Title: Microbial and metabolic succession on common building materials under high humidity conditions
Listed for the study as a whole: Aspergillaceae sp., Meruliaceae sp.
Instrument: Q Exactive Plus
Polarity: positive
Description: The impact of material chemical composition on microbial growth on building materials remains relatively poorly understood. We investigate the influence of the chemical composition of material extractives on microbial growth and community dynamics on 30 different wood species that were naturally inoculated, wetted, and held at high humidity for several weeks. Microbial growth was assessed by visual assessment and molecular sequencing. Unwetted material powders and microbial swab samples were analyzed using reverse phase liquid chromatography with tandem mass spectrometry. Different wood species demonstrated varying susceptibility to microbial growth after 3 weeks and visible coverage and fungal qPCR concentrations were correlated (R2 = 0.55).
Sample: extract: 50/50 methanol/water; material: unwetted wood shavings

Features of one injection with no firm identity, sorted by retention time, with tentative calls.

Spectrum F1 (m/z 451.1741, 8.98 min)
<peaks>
  <pt productMz="137.0594" rel="999" ion="C8H9O2+"/>
  <pt productMz="107.0490" rel="258" ion="C7H7O+"/>
  <pt productMz="123.0437" rel="205" ion="C7H7O2+"/>
  <pt productMz="167.0700" rel="190" ion="C9H11O3+"/>
  <pt productMz="299.0916" rel="184" ion="C17H15O5+"/>
  <pt productMz="161.0594" rel="80" ion="C10H9O2+"/>
  <pt productMz="316.1313" rel="64"/>
  <pt productMz="267.1007" rel="62" ion="C17H15O3+"/>
  <pt productMz="255.1011" rel="57" ion="C16H15O3+"/>
  <pt productMz="221.0606" rel="56"/>
</peaks>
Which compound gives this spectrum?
Ion formula probably C26H27O7+. A better scan would help confirm this. Confidence 0.79.

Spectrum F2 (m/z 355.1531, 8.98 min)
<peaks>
  <pt productMz="161.0959" rel="999" ion="C11H13O+"/>
  <pt productMz="249.1846" rel="964"/>
  <pt productMz="177.0906" rel="564" ion="C11H13O2+"/>
  <pt productMz="176.1193" rel="339" ion="C12H16O+•"/>
  <pt productMz="193.0856" rel="259" ion="C11H13O3+"/>
  <pt productMz="118.0775" rel="122" ion="C9H10+•"/>
  <pt productMz="161.0593" rel="114" ion="C10H9O2+"/>
  <pt productMz="163.0746" rel="91" ion="C10H11O2+"/>
  <pt productMz="201.0539" rel="71" ion="C12H9O3+"/>
  <pt productMz="328.1808" rel="62"/>
</peaks>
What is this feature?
Ion formula probably C21H23O5+. Confidence 0.51.

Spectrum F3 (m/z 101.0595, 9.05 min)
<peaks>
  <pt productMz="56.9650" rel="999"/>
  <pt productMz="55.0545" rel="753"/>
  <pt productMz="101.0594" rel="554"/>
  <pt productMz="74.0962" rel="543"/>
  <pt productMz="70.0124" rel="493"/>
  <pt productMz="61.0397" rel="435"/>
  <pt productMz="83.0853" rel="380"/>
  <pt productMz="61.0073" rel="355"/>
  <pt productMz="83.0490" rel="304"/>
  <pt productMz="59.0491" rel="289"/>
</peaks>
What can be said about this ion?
Composition C5H9O2+; not identified further. May be an in-source fragment. Much of the strong signal is not assigned to this ion.

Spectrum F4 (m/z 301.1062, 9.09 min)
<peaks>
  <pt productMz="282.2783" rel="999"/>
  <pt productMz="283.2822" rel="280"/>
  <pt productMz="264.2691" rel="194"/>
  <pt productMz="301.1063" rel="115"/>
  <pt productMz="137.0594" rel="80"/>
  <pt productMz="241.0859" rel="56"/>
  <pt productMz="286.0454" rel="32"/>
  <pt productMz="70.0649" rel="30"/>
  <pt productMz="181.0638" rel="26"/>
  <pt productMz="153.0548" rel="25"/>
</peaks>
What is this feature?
Composition C17H17O5+; not identified further. A better scan would help confirm this.

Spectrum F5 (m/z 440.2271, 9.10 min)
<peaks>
  <pt productMz="167.0700" rel="999" ion="C9H11O3+"/>
  <pt productMz="193.0856" rel="307" ion="C11H13O3+"/>
  <pt productMz="163.0751" rel="210" ion="C10H11O2+"/>
  <pt productMz="181.0855" rel="67" ion="C10H13O3+"/>
  <pt productMz="161.0594" rel="65" ion="C10H9O2+"/>
  <pt productMz="233.1169" rel="52" ion="C14H17O3+"/>
  <pt productMz="131.0489" rel="46" ion="C9H7O+"/>
  <pt productMz="168.0733" rel="40"/>
  <pt productMz="107.0489" rel="39"/>
  <pt productMz="237.1117" rel="36"/>
</peaks>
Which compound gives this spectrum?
Tentatively 5,5'-Dimethoxysecoisolariciresinol, COc1cc(CC(CO)C(CO)Cc2cc(OC)c(O)c(OC)c2)cc(OC)c1O (C22H30O8, [M+NH4]+). Likely class: Dibenzylbutane lignans. Confidence 0.54.
Structure candidates for C22H30O8 [M+NH4]+, most likely first: 5,5'-Dimethoxysecoisolariciresinol, COc1cc(CC(CO)C(CO)Cc2cc(OC)c(O)c(OC)c2)cc(OC)c1O: 0.54; other: 0.46

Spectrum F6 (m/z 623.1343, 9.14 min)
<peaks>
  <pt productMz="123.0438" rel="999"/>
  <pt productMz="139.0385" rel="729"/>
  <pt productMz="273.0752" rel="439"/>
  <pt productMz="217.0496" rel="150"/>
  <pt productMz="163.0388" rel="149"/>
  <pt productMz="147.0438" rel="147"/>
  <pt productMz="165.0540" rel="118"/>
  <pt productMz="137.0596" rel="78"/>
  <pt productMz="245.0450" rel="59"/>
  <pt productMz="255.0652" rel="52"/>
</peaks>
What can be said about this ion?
By mass alone: 139.0385 C7H7O3+, 123.0438 C7H7O2+. Candidate ion formulas, none certain: C26H27N2O16+, score 0.27. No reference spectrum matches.

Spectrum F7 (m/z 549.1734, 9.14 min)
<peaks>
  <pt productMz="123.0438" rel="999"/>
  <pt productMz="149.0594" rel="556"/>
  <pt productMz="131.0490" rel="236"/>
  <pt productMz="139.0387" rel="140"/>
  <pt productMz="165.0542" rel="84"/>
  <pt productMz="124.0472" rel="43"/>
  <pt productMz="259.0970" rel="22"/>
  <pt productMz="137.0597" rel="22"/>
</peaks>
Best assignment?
By mass alone: 139.0387 C7H7O3+, 123.0438 C7H7O2+. Candidate ion formulas, none certain: C30H29O10+, score 0.36. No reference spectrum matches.

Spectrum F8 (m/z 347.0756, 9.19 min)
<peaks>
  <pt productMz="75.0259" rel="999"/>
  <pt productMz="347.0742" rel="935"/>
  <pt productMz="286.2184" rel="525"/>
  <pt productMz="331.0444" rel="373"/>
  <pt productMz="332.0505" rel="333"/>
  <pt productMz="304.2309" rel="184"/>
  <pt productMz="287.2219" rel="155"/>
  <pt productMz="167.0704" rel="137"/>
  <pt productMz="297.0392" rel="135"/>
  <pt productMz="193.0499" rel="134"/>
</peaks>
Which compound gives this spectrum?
Ion formula probably C17H15O8+.
